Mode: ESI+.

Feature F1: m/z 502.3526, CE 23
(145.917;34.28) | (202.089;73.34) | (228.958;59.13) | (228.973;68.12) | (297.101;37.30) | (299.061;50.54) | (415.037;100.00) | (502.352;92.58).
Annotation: Likely siloxane background ion. (p = 0.95). Eluted at 1061 s.

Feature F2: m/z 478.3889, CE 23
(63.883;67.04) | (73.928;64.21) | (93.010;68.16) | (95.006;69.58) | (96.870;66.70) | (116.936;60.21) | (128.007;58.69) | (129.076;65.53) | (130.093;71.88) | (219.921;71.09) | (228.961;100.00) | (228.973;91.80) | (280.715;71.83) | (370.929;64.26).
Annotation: Tentative composition C29H52NO4+. This scan alone may not settle the call. Much of the strong signal is not assigned to this ion. The spectrum may be mixed. Eluted at 1062 s.

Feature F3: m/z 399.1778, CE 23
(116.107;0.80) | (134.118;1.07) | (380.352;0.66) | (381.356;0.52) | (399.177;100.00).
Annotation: Tentative composition C21H28NaO6+. This ion alone may not settle the call. Eluted at 1063 s.

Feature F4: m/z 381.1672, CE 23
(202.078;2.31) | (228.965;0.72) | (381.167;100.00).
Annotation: Tentative composition C21H26NaO5+. This ion alone may not settle the call. (p = 0.77). Eluted at 1064 s.
Peak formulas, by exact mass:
  202.078: C16H10+•
  381.167: C21H26NaO5+ precursor

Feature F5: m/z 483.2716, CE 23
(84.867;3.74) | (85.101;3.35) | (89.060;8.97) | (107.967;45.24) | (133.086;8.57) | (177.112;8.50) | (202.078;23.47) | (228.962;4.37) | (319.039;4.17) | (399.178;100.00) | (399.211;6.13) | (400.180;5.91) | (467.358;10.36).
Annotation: No confident formula. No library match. Eluted at 1064 s.

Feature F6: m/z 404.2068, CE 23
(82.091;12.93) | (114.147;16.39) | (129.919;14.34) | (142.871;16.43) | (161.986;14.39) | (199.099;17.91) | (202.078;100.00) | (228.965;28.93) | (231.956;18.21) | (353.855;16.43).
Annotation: Tentative composition C22H30NO6+. This scan alone may not settle the call. Much of the strong signal is not assigned to this ion. Eluted at 1064 s.

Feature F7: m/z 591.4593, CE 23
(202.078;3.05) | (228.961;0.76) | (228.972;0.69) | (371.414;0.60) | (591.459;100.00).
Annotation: Tentative composition C34H64NaO6+. This scan alone may not settle the call. Eluted at 1065 s.

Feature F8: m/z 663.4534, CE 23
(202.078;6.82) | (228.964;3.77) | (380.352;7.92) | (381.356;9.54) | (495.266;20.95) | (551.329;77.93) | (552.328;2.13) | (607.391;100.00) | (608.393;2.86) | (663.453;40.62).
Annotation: Likely Tris(2,4-di-tert-butylphenyl)phosphate, CC(C)(C)c1ccc(OP(=O)(Oc2ccc(C(C)(C)C)cc2C(C)(C)C)Oc2ccc(C(C)(C)C)cc2C(C)(C)C)c(C(C)(C)C)c1 (C42H63O4P, [M+H]+). (p = 0.78). Eluted at 1065 s.
Peak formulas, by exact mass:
  495.266: C30H40O4P+
  551.329: C34H48O4P+
  607.391: C38H56O4P+ (loss of C4H8)
  663.453: C42H64O4P+ precursor
Structure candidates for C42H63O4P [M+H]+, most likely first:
  Tris(2,4-di-tert-butylphenyl)phosphate, CC(C)(C)c1ccc(OP(=O)(Oc2ccc(C(C)(C)C)cc2C(C)(C)C)Oc2ccc(C(C)(C)C)cc2C(C)(C)C)c(C(C)(C)C)c1 0.78
  none of these 0.22

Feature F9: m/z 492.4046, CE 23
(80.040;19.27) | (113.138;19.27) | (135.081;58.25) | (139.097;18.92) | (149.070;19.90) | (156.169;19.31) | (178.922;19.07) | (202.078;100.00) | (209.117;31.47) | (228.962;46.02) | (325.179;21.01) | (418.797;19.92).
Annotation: Tentative composition C30H54NO4+. This scan alone may not settle the call. Eluted at 1066 s.

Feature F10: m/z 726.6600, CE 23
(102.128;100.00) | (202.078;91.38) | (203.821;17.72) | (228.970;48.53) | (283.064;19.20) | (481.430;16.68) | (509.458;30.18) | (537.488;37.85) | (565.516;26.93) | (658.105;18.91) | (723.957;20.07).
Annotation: The ion is C44H88NO6+. Eluted at 1066 s.

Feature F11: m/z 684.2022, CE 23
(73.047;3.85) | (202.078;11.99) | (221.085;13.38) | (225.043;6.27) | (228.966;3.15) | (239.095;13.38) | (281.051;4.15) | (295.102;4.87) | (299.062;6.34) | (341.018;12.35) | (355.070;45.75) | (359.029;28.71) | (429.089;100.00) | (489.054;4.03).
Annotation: Likely siloxane background ion. (p = 0.95). Eluted at 1066 s.

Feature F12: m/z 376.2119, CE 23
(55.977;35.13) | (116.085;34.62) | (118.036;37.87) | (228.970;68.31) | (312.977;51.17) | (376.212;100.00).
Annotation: Tentative composition C21H30NO5+. This scan alone may not settle the call. Much of the strong signal is not assigned to this ion. Eluted at 1067 s.

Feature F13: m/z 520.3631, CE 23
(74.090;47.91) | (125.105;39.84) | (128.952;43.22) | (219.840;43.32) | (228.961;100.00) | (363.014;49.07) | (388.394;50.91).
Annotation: Tentative composition C30H50NO6+. This scan alone may not settle the call. Much of the strong signal is not assigned to this ion. Eluted at 1067 s.

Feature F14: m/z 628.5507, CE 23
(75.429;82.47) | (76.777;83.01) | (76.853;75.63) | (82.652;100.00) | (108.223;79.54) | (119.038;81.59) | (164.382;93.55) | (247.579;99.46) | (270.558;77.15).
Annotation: Tentative composition C37H74NO6+. This scan alone may not settle the call. Much of the strong signal is not assigned to this ion. Eluted at 1068 s.

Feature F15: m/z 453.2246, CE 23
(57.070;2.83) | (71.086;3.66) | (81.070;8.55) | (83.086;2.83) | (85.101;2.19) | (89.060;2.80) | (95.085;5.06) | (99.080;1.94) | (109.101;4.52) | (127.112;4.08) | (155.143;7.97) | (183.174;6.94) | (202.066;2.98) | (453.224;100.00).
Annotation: Tentative composition C25H34NaO6+. This scan alone may not settle the call. (p = 0.72) The spectrum may be mixed. Eluted at 1070 s.
Peak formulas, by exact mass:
  57.070: C4H9+
  71.086: C5H11+
  81.070: C6H9+
  83.086: C6H11+
  85.101: C6H13+
  95.085: C7H11+
  99.080: C6H11O+
  109.101: C8H13+
  127.112: C8H15O+
  155.143: C10H19O+
  183.174: C12H23O+
  453.224: C25H34NaO6+ precursor

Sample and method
Source: Homo sapiens
Instrument: Thermo Orbitrap Exploris 240
Preparation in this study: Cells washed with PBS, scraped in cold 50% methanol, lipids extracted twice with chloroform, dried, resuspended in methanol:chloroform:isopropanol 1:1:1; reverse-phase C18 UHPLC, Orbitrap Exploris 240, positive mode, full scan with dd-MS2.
This injection: strain: HFF-hTERT fibroblasts; time: 24 hours post infection; treatment: mock infection; material: cultured fibroblast cells
Dataset: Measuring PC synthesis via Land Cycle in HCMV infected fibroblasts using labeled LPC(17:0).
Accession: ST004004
